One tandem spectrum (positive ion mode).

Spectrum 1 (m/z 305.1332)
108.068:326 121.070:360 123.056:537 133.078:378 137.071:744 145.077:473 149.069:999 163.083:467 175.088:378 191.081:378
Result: Tentatively Deoxyfructosazine, OCC(O)C(O)Cc1cnc(C(O)C(O)C(O)CO)cn1 (C12H20N2O7, [M+H]+). It comes off at 51 s.

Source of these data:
Mass spectrometer: Xevo G2 Q-Tof
Preparation in this study: Plant material extracted with MeOH by sonication for 3 h, dissolved at 2 mg/mL. UPLC BEH C18, water/MeCN with 0.1% formic acid, 5-95% B gradient; Xevo G2 Q-TOF ESI, DDA.
Run details: material: plant; method: positive ion mode, Xevo G2 Q-TOF, C18 LC-MS/MS; extract: methanol extract
Dataset: LC-MS/MS data from 337 Medicinal Plants listed in Korean Pharmacopeia
Keywords: Medicinal plants, Korean Pharmacopeia, Specialized Metabolites
